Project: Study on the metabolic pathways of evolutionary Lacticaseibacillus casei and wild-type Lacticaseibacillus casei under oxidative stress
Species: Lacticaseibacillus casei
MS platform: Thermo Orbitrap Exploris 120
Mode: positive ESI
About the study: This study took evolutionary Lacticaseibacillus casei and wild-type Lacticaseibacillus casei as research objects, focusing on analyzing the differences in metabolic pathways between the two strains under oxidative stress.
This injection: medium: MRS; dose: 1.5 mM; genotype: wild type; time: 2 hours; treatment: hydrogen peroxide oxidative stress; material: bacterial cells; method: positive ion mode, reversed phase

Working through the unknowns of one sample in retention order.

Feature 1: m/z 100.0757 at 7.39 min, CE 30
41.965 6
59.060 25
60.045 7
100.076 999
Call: Tentative composition C5H10NO+. The spectrum may be mixed.

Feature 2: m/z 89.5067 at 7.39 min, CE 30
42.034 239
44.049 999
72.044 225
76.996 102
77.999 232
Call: No annotation. The spectrum may be mixed.

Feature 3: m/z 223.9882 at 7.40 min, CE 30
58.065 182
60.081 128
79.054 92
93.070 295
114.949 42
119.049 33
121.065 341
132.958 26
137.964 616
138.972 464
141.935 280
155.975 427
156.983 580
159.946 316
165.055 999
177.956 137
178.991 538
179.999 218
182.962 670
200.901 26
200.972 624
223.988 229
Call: Likely iron adduct ion: FeC7H8N2O3+. (p = 0.87)

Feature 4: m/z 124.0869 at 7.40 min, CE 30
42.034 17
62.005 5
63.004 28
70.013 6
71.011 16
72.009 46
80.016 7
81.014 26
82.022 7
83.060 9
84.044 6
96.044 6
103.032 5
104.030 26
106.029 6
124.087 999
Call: Composition C6H10N3+; not identified further. This scan alone may not settle the call.

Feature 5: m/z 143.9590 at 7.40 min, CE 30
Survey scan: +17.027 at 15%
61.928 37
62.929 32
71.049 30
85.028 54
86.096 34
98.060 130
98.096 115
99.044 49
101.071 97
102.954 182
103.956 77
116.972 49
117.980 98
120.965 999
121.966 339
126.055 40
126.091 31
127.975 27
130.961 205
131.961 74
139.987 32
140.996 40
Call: Unknown.

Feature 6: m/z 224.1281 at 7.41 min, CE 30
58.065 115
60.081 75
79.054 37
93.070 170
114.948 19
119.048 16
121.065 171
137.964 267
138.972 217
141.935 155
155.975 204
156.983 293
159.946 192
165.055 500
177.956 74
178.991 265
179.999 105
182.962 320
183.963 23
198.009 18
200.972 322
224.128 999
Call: Tentative composition C12H18NO3+. Some main peaks are unassigned, so the spectrum may be mixed. The spectrum may be mixed.

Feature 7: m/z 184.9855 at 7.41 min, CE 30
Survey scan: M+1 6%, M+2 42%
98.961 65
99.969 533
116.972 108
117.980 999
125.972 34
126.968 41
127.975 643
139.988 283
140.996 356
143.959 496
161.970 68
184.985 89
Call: Reads as inorganic or metal-containing ion. (p = 0.80)

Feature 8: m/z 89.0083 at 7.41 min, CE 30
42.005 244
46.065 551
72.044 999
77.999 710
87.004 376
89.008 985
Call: Not annotated.

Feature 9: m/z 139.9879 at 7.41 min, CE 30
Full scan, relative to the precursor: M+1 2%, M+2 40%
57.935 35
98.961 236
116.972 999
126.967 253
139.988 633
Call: Reads as inorganic or metal-containing ion. (p = 0.80)

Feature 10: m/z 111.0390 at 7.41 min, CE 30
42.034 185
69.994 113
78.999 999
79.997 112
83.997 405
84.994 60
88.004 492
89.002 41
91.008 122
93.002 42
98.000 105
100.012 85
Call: Small ions: 42.034 C2H4N+. The spectrum may be mixed.

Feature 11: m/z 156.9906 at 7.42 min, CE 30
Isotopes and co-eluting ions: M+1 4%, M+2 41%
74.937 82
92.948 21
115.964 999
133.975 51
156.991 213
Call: Reads as inorganic or metal-containing ion. (p = 0.80)

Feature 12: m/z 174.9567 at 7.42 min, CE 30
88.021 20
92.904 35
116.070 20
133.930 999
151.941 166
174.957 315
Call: Reads as inorganic or metal-containing ion. (p = 0.80)

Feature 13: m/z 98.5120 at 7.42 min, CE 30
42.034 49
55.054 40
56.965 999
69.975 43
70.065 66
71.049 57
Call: Not annotated. The spectrum may be mixed.

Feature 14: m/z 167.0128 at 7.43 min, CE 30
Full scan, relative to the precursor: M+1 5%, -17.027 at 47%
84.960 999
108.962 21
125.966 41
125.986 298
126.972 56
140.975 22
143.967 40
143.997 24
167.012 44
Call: Reads as inorganic or metal-containing ion. (p = 0.80)

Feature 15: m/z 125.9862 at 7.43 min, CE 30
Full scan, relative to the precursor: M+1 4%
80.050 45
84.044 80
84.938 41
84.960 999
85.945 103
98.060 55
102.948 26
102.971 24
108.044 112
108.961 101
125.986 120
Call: Likely calcium adduct ion: CaC3H4NO2+. (p = 0.65)

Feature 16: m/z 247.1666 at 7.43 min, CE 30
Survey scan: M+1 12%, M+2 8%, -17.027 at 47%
124.087 999 C6H10N3+ loss of C6H9N3
148.087 31
165.114 26
189.112 20
206.140 23
Call: Tentative composition C12H19N6+. (p = 0.74)

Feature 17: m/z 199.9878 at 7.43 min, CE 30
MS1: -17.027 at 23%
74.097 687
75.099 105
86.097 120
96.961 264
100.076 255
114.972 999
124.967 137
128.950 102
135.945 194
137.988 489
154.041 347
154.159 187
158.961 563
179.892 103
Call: Reads as inorganic or metal-containing ion. (p = 0.80)

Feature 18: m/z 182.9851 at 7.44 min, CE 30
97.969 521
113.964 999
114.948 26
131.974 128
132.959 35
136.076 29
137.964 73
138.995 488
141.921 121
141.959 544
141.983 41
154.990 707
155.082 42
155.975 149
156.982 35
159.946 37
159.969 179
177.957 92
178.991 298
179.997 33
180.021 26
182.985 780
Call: Reads as inorganic or metal-containing ion. (p = 0.80)

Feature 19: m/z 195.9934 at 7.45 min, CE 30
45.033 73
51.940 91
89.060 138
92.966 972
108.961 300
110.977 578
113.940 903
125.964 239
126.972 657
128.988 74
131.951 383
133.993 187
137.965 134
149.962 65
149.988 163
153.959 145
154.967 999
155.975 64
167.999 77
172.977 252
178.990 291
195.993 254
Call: Reads as inorganic or metal-containing ion. (p = 0.80)

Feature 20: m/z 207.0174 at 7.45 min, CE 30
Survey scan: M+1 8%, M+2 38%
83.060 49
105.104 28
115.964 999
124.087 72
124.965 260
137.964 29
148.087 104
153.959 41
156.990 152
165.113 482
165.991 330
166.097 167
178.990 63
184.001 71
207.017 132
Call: Unassigned.

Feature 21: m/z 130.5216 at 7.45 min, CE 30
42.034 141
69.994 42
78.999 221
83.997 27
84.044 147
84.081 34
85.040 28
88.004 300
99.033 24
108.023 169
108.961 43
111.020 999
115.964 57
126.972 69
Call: Unknown.

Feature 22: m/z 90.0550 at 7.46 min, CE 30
44.049 999 C2H6N+ loss of CH2O2
49.006 135
56.028 151
77.999 385
87.004 170
90.055 628 precursor
Call: C3H8NO2+; most likely C3H7NO2 as [M+H]+. No structure assigned. This scan alone may not settle the call. (p = 0.71) The spectrum may be mixed.
Ranked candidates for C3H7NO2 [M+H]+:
- Alanine, CC(N)C(=O)O, p=0.25
- other, p=0.75
